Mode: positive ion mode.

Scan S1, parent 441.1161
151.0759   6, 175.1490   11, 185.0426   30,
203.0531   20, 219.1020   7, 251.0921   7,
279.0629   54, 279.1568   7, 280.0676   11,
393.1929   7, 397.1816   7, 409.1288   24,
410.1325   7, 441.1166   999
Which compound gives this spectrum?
C21H22NaO9+; most likely C21H22O9 as [M+Na]+. No structure assigned. tR 11.2 min.

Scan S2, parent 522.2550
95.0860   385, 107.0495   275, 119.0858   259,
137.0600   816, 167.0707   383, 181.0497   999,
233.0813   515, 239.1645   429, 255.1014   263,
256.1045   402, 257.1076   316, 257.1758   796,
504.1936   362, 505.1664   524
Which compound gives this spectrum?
Ion formula probably C23H40NO12+. Estimated probability 0.77. tR 11.2 min.
Peaks:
257.1758 C14H25O4+
256.1045 C8H18NO8+
239.1645 C14H23O3+
233.0813 C13H13O4+
181.0497 C9H9O4+
167.0707 C9H11O3+
137.0600 C8H9O2+
119.0858 C9H11+
107.0495 C7H7O+
95.0860 C7H11+

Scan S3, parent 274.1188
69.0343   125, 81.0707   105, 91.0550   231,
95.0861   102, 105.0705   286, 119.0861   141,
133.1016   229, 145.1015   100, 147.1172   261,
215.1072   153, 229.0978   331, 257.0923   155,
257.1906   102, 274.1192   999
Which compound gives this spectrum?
Ion formula probably C14H16N3O3+. The call may need more than this one scan. Estimated probability 0.68. tR 11.3 min.
Peaks:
274.1192 C14H16N3O3+ precursor
257.0923 C14H13N2O3+ loss of NH3
229.0978 C13H13N2O2+ loss of CH3NO
147.1172 C11H15+
145.1015 C11H13+
133.1016 C10H13+
119.0861 C9H11+
105.0705 C8H9+
95.0861 C7H11+
91.0550 C7H7+
81.0707 C6H9+
69.0343 C4H5O+

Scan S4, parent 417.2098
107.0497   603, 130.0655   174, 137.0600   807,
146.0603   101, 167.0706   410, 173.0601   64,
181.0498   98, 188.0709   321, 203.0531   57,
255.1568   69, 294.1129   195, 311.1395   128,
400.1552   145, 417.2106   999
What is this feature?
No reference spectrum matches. Formula: undetermined. Fragments with one fitting formula: 146.0603 C9H8NO+, 130.0655 C9H8N+, 107.0497 C7H7O+. tR 11.3 min.

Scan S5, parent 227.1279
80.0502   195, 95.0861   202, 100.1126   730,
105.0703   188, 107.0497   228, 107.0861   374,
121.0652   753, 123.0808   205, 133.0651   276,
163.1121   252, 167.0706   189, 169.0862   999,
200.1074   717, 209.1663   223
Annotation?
C12H19O4+; most likely C12H18O4 as [M+H]+. No structure assigned. Estimated probability 0.90. tR 11.3 min.
Peaks:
169.0862 C9H13O3+ loss of C3H6O
167.0706 C9H11O3+ loss of C3H8O
163.1121 C11H15O+ loss of CH2O2 + H2O
133.0651 C9H9O+ loss of C3H10O3
123.0808 C8H11O+
121.0652 C8H9O+
107.0861 C8H11+
107.0497 C7H7O+
105.0703 C8H9+
95.0861 C7H11+

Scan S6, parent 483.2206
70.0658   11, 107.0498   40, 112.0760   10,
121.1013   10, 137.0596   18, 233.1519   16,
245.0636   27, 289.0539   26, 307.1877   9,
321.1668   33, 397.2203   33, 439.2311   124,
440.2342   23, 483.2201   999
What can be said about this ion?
C22H36NaO10+; most likely C22H36O10 as [M+Na]+. No structure assigned. This ion alone may not settle the call. Estimated probability 0.71. tR 11.3 min.
Peaks:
483.2201 C22H36NaO10+ precursor
439.2311 C21H36NaO8+ loss of CO2
397.2203 C19H34NaO7+ loss of C3H2O3
289.0539 C9H14NaO9+
245.0636 C8H14NaO7+
233.1519 C13H22NaO2+
137.0596 C8H9O2+
121.1013 C9H13+
107.0498 C7H7O+

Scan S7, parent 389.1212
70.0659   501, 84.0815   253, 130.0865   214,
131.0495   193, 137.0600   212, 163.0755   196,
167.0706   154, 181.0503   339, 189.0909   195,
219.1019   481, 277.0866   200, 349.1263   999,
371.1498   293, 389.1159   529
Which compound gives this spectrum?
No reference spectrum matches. Formula: undetermined. Fragments with one fitting formula: 130.0865 C6H12NO2+, 84.0815 C5H10N+. tR 11.3 min.

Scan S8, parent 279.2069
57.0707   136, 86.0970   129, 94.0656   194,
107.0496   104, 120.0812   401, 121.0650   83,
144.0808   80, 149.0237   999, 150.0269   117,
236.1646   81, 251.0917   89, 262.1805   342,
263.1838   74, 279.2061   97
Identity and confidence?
Ion formula probably C16H27N2O2+. Estimated probability 0.65. tR 11.3 min.
Peaks:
279.2061 C16H27N2O2+ precursor
262.1805 C16H24NO2+ loss of NH3
236.1646 C14H22NO2+ loss of C2H5N
144.0808 C10H10N+
121.0650 C8H9O+
120.0812 C8H10N+
107.0496 C7H7O+
94.0656 C6H8N+
86.0970 C5H12N+
57.0707 C4H9+

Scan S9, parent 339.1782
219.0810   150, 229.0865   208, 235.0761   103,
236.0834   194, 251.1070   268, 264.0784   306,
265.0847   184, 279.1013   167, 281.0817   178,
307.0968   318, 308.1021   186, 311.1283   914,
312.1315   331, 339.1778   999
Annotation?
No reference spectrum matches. Formula: undetermined. tR 11.3 min.

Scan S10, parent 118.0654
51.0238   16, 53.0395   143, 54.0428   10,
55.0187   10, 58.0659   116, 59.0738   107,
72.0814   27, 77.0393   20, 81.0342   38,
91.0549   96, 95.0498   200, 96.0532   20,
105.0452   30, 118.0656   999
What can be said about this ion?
Composition C8H8N+; not identified further. tR 11.3 min.

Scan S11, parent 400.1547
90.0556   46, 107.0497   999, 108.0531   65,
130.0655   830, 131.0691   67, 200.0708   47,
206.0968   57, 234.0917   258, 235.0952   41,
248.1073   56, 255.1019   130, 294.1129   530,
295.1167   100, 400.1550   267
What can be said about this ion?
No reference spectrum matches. Tentative formulas, best first: C25H22NO4+, score 0.84. Assuming C25H22NO4+: assigned ions: 294.1129 C18H16NO3+, 255.1019 C16H15O3+, 248.1073 C17H14NO+, 234.0917 C16H12NO+, 206.0968 C15H12N+, 200.0708 C12H10NO2+, 130.0655 C9H8N+, 107.0497 C7H7O+, 90.0556 C3H8NO2+. tR 11.3 min.

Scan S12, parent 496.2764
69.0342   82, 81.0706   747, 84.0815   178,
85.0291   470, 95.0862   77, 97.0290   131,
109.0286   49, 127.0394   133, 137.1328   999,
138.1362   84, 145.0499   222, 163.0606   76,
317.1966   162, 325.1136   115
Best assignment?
Tentatively Jasminoside N, CC(C)=CCCC(C)=CCOC1OC(COC2OC(CO)C(O)C(O)C2O)C(O)C(O)C1O or a related isomer (C22H38O11, [M+NH4]+). Estimated probability 0.50. tR 11.3 min.
Peaks:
325.1136 C12H21O10+
317.1966 C16H29O6+
163.0606 C6H11O5+
145.0499 C6H9O4+
137.1328 C10H17+
127.0394 C6H7O3+
109.0286 C6H5O2+
97.0290 C5H5O2+
95.0862 C7H11+
85.0291 C4H5O2+
81.0706 C6H9+
69.0342 C4H5O+
Ranked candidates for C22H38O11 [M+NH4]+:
Jasminoside N, CC(C)=CCCC(C)=CCOC1OC(COC2OC(CO)C(O)C(O)C2O)C(O)C(O)C1O 12%
C=CC(C)(CCC=C(C)C)OC1OC(CO)C(OC2OC(CO)C(O)C(O)C2O)C(O)C1O 9%
CC(C)=CCCC(C)=CCOC1OC(CO)C(OC2OC(CO)C(O)C(O)C2O)C(O)C1O 6%
C=CC(C)(CCC=C(C)C)OC1OC(COC2OC(CO)C(O)C(O)C2O)C(O)C(O)C1O (in silico) 3%
something else 70%

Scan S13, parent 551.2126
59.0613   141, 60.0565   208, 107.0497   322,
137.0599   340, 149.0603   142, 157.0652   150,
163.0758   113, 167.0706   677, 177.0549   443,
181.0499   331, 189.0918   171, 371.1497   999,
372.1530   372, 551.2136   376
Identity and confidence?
C27H35O12+; most likely C27H34O12 as [M+H]+. No structure assigned. Estimated probability 0.82. tR 11.3 min.
Peaks:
551.2136 C27H35O12+ precursor
371.1497 C21H23O6+
189.0918 C12H13O2+
181.0499 C9H9O4+
177.0549 C10H9O3+
167.0706 C9H11O3+
163.0758 C10H11O2+
157.0652 C11H9O+
149.0603 C9H9O2+
137.0599 C8H9O2+
107.0497 C7H7O+
Ranked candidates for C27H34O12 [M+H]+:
COc1cc(CC2COC(=O)C2Cc2cc(OC)c(O)c(OC)c2)ccc1OC1OC(CO)C(O)C(O)C1O (in silico) 6%
COc1cc(CC2COC(=O)C2Cc2cc(OC)c(OC3OC(CO)C(O)C(O)C3O)c(OC)c2)ccc1O (in silico) 4%
something else 90%

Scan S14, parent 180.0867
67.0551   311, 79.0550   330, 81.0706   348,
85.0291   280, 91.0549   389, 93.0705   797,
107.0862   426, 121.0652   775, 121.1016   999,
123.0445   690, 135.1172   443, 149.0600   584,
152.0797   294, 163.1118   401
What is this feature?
Composition C6H14NO5+; not identified further. This ion alone may not settle the call. Much of the strong signal is not assigned to this ion. tR 11.3 min.

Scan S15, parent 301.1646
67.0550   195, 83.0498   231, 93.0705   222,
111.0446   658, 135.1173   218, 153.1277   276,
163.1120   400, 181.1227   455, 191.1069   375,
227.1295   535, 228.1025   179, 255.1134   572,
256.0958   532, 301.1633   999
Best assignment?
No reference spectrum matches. Formula: undetermined. Fragments with one fitting formula: 163.1120 C11H15O+, 153.1277 C10H17O+, 135.1173 C10H15+, 111.0446 C6H7O2+, 93.0705 C7H9+, 83.0498 C5H7O+. tR 11.4 min.

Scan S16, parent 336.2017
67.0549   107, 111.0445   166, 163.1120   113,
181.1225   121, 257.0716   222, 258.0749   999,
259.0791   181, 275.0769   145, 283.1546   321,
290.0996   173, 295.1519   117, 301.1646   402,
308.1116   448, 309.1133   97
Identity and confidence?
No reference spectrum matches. Formula: undetermined. Losses from the precursor: H2O + NH3 to 301.1646. Fragments with one fitting formula: 111.0445 C6H7O2+, 67.0549 C5H7+. tR 11.4 min.

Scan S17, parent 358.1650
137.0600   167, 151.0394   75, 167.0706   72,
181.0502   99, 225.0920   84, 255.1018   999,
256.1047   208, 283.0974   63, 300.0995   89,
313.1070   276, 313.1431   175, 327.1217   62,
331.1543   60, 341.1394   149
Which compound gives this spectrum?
Ion formula probably C20H24NO5+. Estimated probability 0.75. tR 11.4 min.
Peaks:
341.1394 C20H21O5+ loss of NH3
283.0974 C17H15O4+ loss of C3H9NO
255.1018 C16H15O3+
225.0920 C15H13O2+
181.0502 C9H9O4+
167.0706 C9H11O3+
151.0394 C8H7O3+
137.0600 C8H9O2+

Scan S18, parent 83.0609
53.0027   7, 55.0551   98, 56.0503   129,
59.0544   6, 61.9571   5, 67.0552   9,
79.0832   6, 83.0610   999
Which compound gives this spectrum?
Ion formula probably C4H7N2+. Estimated probability 0.83. tR 11.4 min.
Peaks:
83.0610 C4H7N2+ precursor
56.0503 C3H6N+ loss of HCN
Ranked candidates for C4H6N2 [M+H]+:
Fomepizole, Cc1cn[nH]c1 9%
4-methylimidazole, Cc1cnc[nH]1 7%
1-Methylimidazole, Cn1ccnc1 5%
2-Methylimidazole, Cc1ncc[nH]1 4%
something else 75%

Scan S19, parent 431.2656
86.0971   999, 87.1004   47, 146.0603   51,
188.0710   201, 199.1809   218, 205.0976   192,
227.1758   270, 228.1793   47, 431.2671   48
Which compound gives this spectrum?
C23H35N4O4+; most likely C23H34N4O4 as [M+H]+. No structure assigned. Class: Polypeptides. Estimated probability 0.99. tR 11.4 min.
Peaks:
431.2671 C23H35N4O4+ precursor
227.1758 C12H23N2O2+
205.0976 C11H13N2O2+
199.1809 C11H23N2O+
188.0710 C11H10NO2+
146.0603 C9H8NO+
86.0971 C5H12N+
Ranked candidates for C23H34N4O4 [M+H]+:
CC(C)CC(N)C(=O)NC(CC(C)C)C(=O)NC(Cc1c[nH]c2ccccc12)C(=O)O 17%
CCC(C)C(N)C(=O)NC(CC(C)C)C(=O)NC(Cc1c[nH]c2ccccc12)C(=O)O 12%
CCC(C)C(NC(=O)C(N)CC(C)C)C(=O)NC(Cc1c[nH]c2ccccc12)C(=O)O 10%
CCC(C)C(N)C(=O)NC(C(=O)NC(Cc1c[nH]c2ccccc12)C(=O)O)C(C)CC 8%
something else 53%

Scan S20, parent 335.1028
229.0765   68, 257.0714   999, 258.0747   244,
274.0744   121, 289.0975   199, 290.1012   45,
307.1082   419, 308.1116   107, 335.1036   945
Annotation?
Tentatively COc1cc(-c2nc(C(=O)O)cc3c2[nH]c2ccccc23)ccc1O (C19H14N2O4, [M+H]+). Class: Harmala alkaloids. Estimated probability 0.60. tR 11.4 min.
Peaks:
335.1036 C19H15N2O4+ precursor
307.1082 C18H15N2O3+ loss of CO
289.0975 C18H13N2O2+ loss of CH2O2
274.0744 C17H10N2O2+•
257.0714 C17H9N2O+ loss of C2H6O3
229.0765 C16H9N2+
Ranked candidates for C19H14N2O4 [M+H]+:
COc1cc(-c2nc(C(=O)O)cc3c2[nH]c2ccccc23)ccc1O 60%
something else 40%

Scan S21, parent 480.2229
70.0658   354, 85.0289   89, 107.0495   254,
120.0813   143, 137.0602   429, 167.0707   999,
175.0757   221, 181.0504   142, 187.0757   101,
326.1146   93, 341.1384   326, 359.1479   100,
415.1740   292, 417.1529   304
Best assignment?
Ion formula probably C24H34NO9+. This scan alone may not settle the call. Estimated probability 0.86. tR 11.4 min.
Peaks:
187.0757 C12H11O2+
181.0504 C9H9O4+
175.0757 C11H11O2+
167.0707 C9H11O3+
137.0602 C8H9O2+
107.0495 C7H7O+
85.0289 C4H5O2+

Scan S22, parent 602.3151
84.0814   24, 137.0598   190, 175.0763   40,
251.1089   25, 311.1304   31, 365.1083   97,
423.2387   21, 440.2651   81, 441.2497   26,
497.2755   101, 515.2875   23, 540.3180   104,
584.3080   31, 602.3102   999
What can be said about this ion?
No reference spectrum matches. Formula: undetermined. Fragments with one fitting formula: 84.0814 C5H10N+. tR 11.4 min.

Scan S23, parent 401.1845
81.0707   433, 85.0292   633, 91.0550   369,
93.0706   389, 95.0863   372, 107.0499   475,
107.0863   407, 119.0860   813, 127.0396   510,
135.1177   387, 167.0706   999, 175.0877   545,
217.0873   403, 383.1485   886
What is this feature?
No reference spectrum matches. Formula: undetermined. Fragments with one fitting formula: 135.1177 C10H15+, 127.0396 C6H7O3+, 119.0860 C9H11+, 107.0863 C8H11+, 107.0499 C7H7O+, 95.0863 C7H11+, 93.0706 C7H9+, 91.0550 C7H7+, 85.0292 C4H5O2+. tR 11.4 min.

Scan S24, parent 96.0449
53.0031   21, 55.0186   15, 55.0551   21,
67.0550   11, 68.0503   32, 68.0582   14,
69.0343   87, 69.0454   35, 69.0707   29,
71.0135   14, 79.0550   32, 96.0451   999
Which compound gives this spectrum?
Ion formula probably C5H6NO+. tR 11.4 min.

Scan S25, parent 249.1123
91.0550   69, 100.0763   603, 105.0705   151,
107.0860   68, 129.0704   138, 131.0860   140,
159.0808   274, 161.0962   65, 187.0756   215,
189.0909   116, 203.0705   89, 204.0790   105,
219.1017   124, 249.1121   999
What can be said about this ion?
Composition C14H17O4+; not identified further. Estimated probability 0.99. tR 11.5 min.
Peaks:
249.1121 C14H17O4+ precursor
219.1017 C13H15O3+ loss of CH2O
204.0790 C12H12O3+•
203.0705 C12H11O3+ loss of C2H6O
189.0909 C12H13O2+ loss of C2H4O2
187.0756 C12H11O2+ loss of C2H6O2
161.0962 C11H13O+ loss of C3H4O3
159.0808 C11H11O+ loss of C3H6O3
131.0860 C10H11+
129.0704 C10H9+
107.0860 C8H11+
105.0705 C8H9+
91.0550 C7H7+

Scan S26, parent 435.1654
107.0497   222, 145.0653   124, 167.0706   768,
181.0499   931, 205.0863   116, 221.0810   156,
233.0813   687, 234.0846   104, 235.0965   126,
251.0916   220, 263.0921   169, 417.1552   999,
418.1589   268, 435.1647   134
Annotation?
Tentatively Ciwujiatone, COc1cc(C(=O)C2COC(c3cc(OC)c(O)c(OC)c3)C2CO)cc(OC)c1O or a related isomer (C22H26O9, [M+H]+). Class: Furanoid lignans. Estimated probability 0.52. tR 11.5 min.
Peaks:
435.1647 C22H27O9+ precursor
417.1552 C22H25O8+ loss of H2O
263.0921 C14H15O5+
251.0916 C13H15O5+
235.0965 C13H15O4+
233.0813 C13H13O4+
221.0810 C12H13O4+
205.0863 C12H13O3+
181.0499 C9H9O4+
167.0706 C9H11O3+
145.0653 C10H9O+
107.0497 C7H7O+
Ranked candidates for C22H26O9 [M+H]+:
Ciwujiatone, COc1cc(C(=O)C2COC(c3cc(OC)c(O)c(OC)c3)C2CO)cc(OC)c1O 45%
COc1cc(C2OCC3C2COC3(O)c2cc(OC)c(O)c(OC)c2)cc(OC)c1O (in silico) 3%
something else 52%

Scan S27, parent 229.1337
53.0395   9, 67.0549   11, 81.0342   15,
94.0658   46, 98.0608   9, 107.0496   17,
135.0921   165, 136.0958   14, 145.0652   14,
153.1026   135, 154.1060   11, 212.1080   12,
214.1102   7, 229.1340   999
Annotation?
Tentatively Bacillipyrazine A, Cc1nc(C)c(Cc2ccc(O)cc2)nc1C (C14H16N2O, [M+H]+). Estimated probability 0.66. tR 11.5 min.
Peaks:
229.1340 C14H17N2O+ precursor
212.1080 C14H14NO+ loss of NH3
153.1026 C8H13N2O+ loss of C6H4
145.0652 C10H9O+ loss of C4H8N2
135.0921 C8H11N2+ loss of C6H6O
107.0496 C7H7O+
98.0608 C5H8NO+
94.0658 C6H8N+
81.0342 C5H5O+
67.0549 C5H7+
53.0395 C4H5+
Ranked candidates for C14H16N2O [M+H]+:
Bacillipyrazine A, Cc1nc(C)c(Cc2ccc(O)cc2)nc1C 66%
something else 34%

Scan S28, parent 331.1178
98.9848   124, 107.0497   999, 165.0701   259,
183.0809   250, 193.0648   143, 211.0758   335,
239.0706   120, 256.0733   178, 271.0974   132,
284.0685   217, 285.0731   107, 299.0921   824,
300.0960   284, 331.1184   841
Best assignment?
C18H19O6+; most likely C18H18O6 as [M+H]+. No structure assigned. Estimated probability 0.75. tR 11.5 min.
Peaks:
331.1184 C18H19O6+ precursor
299.0921 C17H15O5+ loss of CH4O
284.0685 C16H12O5+•
271.0974 C16H15O4+ loss of C2H4O2
256.0733 C15H12O4+•
239.0706 C15H11O3+ loss of C3H8O3
211.0758 C14H11O2+
193.0648 C14H9O+
183.0809 C13H11O+
165.0701 C13H9+
107.0497 C7H7O+

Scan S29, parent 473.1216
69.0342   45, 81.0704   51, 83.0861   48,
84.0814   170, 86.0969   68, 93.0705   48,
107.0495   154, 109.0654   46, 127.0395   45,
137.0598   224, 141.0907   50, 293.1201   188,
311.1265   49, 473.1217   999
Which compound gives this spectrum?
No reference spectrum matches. Formula: undetermined. Fragments with one fitting formula: 127.0395 C6H7O3+, 109.0654 C7H9O+, 107.0495 C7H7O+, 93.0705 C7H9+, 86.0969 C5H12N+, 84.0814 C5H10N+, 83.0861 C6H11+, 81.0704 C6H9+, 69.0342 C4H5O+. tR 11.5 min.

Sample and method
Sample origin: Cyrtopodium glutiniferum
MS platform: Q Exactive Plus
Preparation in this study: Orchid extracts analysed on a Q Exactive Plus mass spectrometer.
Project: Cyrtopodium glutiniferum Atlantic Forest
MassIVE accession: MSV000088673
